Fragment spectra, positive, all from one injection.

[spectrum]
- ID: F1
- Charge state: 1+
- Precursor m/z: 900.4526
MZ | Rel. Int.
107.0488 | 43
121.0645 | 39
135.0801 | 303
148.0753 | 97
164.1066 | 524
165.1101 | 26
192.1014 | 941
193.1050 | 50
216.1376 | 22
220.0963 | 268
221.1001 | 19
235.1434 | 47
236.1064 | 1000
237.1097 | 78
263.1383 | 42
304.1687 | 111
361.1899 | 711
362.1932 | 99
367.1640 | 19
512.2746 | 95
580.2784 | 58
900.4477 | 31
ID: By mass alone: 164.1066 C10H14NO+, 135.0801 C9H11O+. No formula scored well. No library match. Retention time: 386 s.

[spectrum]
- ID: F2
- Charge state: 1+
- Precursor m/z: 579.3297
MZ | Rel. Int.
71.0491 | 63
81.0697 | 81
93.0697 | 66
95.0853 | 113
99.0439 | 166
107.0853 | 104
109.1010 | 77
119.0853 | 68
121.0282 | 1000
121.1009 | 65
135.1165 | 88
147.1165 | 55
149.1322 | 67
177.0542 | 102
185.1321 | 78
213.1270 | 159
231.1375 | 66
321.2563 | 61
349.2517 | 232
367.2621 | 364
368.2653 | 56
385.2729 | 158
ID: Tentative composition C35H47O7+. Retention time: 387 s.
Peak assignments: m/z 385.2729 C25H37O3+; m/z 367.2621 C25H35O2+; m/z 349.2517 C25H33O+; m/z 321.2563 C24H33+; m/z 231.1375 C15H19O2+; m/z 213.1270 C15H17O+; m/z 185.1321 C14H17+; m/z 177.0542 C10H9O3+; m/z 149.1322 C11H17+; m/z 147.1165 C11H15+; m/z 135.1165 C10H15+; m/z 121.0282 C7H5O2+; m/z 119.0853 C9H11+; m/z 109.1010 C8H13+; m/z 107.0853 C8H11+; m/z 99.0439 C5H7O2+; m/z 95.0853 C7H11+; m/z 93.0697 C7H9+; m/z 81.0697 C6H9+; m/z 71.0491 C4H7O+

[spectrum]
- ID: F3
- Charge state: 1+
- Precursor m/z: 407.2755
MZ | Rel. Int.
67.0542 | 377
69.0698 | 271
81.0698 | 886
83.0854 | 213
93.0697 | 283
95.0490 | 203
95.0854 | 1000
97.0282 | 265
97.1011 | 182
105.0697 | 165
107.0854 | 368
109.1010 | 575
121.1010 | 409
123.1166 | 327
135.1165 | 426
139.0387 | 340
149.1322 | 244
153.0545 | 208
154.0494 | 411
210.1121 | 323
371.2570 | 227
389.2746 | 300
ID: Tentative composition C22H40NaO5+. Another ion of the same compound would help confirm this. Retention time: 387 s.
Peak assignments: m/z 153.0545 C8H9O3+; m/z 149.1322 C11H17+; m/z 139.0387 C7H7O3+; m/z 135.1165 C10H15+; m/z 123.1166 C9H15+; m/z 109.1010 C8H13+; m/z 107.0854 C8H11+; m/z 105.0697 C8H9+; m/z 97.1011 C7H13+; m/z 97.0282 C5H5O2+; m/z 95.0854 C7H11+; m/z 95.0490 C6H7O+; m/z 93.0697 C7H9+; m/z 83.0854 C6H11+; m/z 81.0698 C6H9+; m/z 69.0698 C5H9+; m/z 67.0542 C5H7+

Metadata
Organism or sample type: Alternaria
Instrument: Q Exactive
Study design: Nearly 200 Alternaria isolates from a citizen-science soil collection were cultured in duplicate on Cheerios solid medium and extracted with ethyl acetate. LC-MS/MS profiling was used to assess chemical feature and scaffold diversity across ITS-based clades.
Extract: ethyl acetate
Material: fungal culture extract
Method: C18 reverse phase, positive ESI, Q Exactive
Time: 3 weeks
Study: Chemical and Genetic Fungal Diversity
Repository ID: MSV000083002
